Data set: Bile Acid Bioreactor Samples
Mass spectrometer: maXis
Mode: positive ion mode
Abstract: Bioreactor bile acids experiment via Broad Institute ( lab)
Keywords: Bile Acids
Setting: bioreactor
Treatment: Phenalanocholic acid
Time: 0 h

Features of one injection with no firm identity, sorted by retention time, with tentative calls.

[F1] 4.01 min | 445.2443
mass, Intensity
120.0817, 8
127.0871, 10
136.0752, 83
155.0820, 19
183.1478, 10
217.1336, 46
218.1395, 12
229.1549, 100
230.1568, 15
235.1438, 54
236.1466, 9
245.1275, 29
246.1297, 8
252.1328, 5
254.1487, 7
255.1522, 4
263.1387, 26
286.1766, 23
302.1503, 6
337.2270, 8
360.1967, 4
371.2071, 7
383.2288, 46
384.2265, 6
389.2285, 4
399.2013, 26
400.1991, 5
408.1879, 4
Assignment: Ranked ion formulas (unconfirmed): C23H33N4O5+ 0.11. Mass differences fit C2H6O to 399.2013.

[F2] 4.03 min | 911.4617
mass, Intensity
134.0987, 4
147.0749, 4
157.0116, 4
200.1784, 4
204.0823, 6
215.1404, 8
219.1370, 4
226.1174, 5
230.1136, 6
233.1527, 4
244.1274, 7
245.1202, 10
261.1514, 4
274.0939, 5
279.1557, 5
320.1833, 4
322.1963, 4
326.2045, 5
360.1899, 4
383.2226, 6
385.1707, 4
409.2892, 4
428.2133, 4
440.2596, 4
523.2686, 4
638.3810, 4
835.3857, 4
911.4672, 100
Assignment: [M+Na]+ of C46H64N8O10; a weak lead is CCC(C)C(NC(=O)C1CCCN1C(=O)CNC(=O)C1CCCN1C(=O)C(Cc1ccccc1)NC(=O)C1CCCN1C(=O)C(Cc1ccc(O)cc1)NC(=O)C(N)C(C)C)C(=O)O or something close to it. Class: Carboxylic acids and derivatives. Another ion of the same compound would help confirm this. (p = 0.50)

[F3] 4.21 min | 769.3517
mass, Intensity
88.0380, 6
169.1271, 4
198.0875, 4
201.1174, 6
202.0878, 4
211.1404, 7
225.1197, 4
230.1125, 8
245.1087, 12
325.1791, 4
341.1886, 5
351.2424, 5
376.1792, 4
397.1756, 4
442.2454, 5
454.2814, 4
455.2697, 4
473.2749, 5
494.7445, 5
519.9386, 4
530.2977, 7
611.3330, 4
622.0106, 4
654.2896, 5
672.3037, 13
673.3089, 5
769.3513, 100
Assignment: C39H50N6NaO9+; most likely C39H50N6O9 as [M+Na]+. No structure assigned. Class: Polypeptides. Another ion of the same compound would help confirm this. (p = 0.88).
Fragment ions: 88.0380 C3H6NO2+; 202.0878 C12H12NO2+; 769.3513 C39H50N6NaO9+ precursor

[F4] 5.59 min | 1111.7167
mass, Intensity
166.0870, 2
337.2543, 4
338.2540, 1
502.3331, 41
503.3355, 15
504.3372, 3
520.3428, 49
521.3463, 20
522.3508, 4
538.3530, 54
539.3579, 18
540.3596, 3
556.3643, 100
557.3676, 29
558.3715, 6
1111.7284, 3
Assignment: The ion is C66H99N2O12+. Much of the strong signal is not assigned to this ion.

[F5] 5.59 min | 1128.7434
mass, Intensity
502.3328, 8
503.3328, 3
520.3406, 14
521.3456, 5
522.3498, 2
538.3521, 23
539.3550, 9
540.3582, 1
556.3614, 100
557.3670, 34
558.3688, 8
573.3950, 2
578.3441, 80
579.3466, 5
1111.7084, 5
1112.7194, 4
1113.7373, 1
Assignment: The ion is C66H102N3O12+. Another ion of the same compound would help confirm this. Much of the strong signal is not assigned to this ion.

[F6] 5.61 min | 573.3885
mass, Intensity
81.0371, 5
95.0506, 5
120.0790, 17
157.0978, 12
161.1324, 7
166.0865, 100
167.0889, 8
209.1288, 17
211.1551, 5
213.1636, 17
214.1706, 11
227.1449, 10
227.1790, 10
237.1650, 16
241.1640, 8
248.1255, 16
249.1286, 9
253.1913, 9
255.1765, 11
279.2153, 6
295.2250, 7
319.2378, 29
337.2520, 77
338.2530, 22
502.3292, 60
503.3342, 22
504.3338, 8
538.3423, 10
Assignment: [M+NH4]+ of C33H49NO6; best candidate, uncertain: Phe-CA, CC(CCC(=O)NC(Cc1ccccc1)C(=O)O)C1CCC2C3C(O)CC4CC(O)CCC4(C)C3CC(O)C12C. Class: Steroids and steroid derivatives. (p = 0.54).
Fragment ions: 95.0506 C6H7O+; 120.0790 C8H10N+; 157.0978 C7H13N2O2+; 161.1324 C12H17+; 166.0865 C9H12NO2+; 209.1288 C11H17N2O2+; 213.1636 C16H21+; 227.1449 C16H19O+; 227.1790 C17H23+; 237.1650 C18H21+; 248.1255 C14H18NO3+; 249.1286 C18H17O+; 253.1913 C14H25N2O2+; 255.1765 C18H23O+; 279.2153 C14H31O5+; 337.2520 C24H33O+; 502.3292 C33H44NO3+
Candidates for C33H49NO6 [M+NH4]+, with the chance of each: Phe-CA, CC(CCC(=O)NC(Cc1ccccc1)C(=O)O)C1CCC2C3C(O)CC4CC(O)CCC4(C)C3CC(O)C12C, p=0.54; none of these, p=0.46

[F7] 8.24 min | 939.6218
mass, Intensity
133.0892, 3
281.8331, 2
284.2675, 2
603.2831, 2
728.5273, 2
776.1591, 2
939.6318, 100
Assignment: The ion is C46H92NaO17+. Another ion of the same compound would help confirm this.

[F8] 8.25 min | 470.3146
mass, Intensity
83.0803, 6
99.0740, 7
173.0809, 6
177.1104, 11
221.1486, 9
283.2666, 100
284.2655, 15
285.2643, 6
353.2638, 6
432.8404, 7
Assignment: Tentative composition C22H48NO7S+.

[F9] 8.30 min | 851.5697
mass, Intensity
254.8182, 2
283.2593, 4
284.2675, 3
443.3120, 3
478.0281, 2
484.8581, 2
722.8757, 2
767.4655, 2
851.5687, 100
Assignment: [M+Na]+ of C42H84O15; a weak lead is CCCCCCCCCCCCCCCC(=O)OCCOCCOCCOCCOCCOCCOCCOCCOCCOCCOCCOCCOCCO or something close to it. Another ion of the same compound would help confirm this. (p = 0.69).
Fragment ions: 283.2593 C18H35O2+; 767.4655 C36H72NaO15+; 851.5687 C42H84NaO15+ precursor

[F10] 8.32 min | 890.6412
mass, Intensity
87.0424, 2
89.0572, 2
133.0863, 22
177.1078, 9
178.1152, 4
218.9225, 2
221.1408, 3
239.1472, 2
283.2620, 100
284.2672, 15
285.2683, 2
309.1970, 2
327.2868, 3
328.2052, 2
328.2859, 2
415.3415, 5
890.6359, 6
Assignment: [M+NH4]+ of C44H88O16; probably CCCCCCCCCCCCCCCC(=O)OCCOCCOCCOCCOCCOCCOCCOCCOCCOCCOCCOCCOCCOCCO or a near isomer. (p = 0.72).
Fragment ions: 133.0863 C6H13O3+; 283.2620 C18H35O2+; 415.3415 C24H47O5+; 890.6359 C44H92NO16+ precursor
Candidates for C44H88O16 [M+NH4]+, with the chance of each: CCCCCCCCCCCCCCCC(=O)OCCOCCOCCOCCOCCOCCOCCOCCOCCOCCOCCOCCOCCOCCO, p=0.72; none of these, p=0.28

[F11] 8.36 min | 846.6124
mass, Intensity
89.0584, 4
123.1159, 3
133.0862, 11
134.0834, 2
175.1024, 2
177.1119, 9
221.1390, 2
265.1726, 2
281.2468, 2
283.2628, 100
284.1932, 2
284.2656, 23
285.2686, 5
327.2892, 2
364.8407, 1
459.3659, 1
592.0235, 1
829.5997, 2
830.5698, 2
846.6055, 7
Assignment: [M+NH4]+ of C42H84O15; probably CCCCCCCCCCCCCCCC(=O)OCCOCCOCCOCCOCCOCCOCCOCCOCCOCCOCCOCCOCCO or a near isomer. Class: Fatty Acyls. (p = 0.72).
Fragment ions: 133.0862 C6H13O3+; 177.1119 C8H17O4+; 283.2628 C18H35O2+; 846.6055 C42H88NO15+ precursor
Candidates for C42H84O15 [M+NH4]+, with the chance of each: CCCCCCCCCCCCCCCC(=O)OCCOCCOCCOCCOCCOCCOCCOCCOCCOCCOCCOCCOCCO, p=0.72; none of these, p=0.28

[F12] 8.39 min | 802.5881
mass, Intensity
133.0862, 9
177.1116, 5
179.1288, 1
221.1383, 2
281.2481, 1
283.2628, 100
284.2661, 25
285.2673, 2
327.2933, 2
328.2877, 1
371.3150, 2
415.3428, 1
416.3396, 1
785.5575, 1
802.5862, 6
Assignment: [M+NH4]+ of C40H80O14; probably CCCCCCCCCCCCCCCC(=O)OCCOCCOCCOCCOCCOCCOCCOCCOCCOCCOCCOCCO or a near isomer. Class: Fatty Acyls. (p = 0.71).
Fragment ions: 133.0862 C6H13O3+; 177.1116 C8H17O4+; 283.2628 C18H35O2+; 802.5862 C40H84NO14+ precursor
Candidates for C40H80O14 [M+NH4]+, with the chance of each: CCCCCCCCCCCCCCCC(=O)OCCOCCOCCOCCOCCOCCOCCOCCOCCOCCOCCOCCO, p=0.71; none of these, p=0.29

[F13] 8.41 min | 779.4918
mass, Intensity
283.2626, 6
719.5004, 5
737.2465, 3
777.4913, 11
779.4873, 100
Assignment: The ion is C38H76KO13+. Another ion of the same compound would help confirm this.

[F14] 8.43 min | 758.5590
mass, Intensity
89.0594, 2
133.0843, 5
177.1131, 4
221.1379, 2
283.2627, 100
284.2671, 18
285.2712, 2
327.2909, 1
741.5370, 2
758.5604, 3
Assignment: [M+NH4]+ of C38H76O13; probably CCCCCCCCCCCCCCCC(=O)OCCOCCOCCOCCOCCOCCOCCOCCOCCOCCOCCO or a near isomer. (p = 0.72).
Fragment ions: 133.0843 C6H13O3+; 177.1131 C8H17O4+; 283.2627 C18H35O2+; 758.5604 C38H80NO13+ precursor
Candidates for C38H76O13 [M+NH4]+, with the chance of each: CCCCCCCCCCCCCCCC(=O)OCCOCCOCCOCCOCCOCCOCCOCCOCCOCCOCCO, p=0.72; none of these, p=0.28

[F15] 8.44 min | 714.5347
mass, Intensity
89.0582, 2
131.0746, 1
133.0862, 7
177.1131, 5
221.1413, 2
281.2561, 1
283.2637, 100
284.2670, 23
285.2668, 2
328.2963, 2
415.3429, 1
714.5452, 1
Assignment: [M+NH4]+ of C36H72O12; probably CCCCCCCCCCCCCCCC(=O)OCCOCCOCCOCCOCCOCCOCCOCCOCCOCCO or a near isomer. Class: Fatty Acyls. (p = 0.74).
Fragment ions: 133.0862 C6H13O3+; 177.1131 C8H17O4+; 283.2637 C18H35O2+
Candidates for C36H72O12 [M+NH4]+, with the chance of each: CCCCCCCCCCCCCCCC(=O)OCCOCCOCCOCCOCCOCCOCCOCCOCCOCCO, p=0.74; none of these, p=0.26
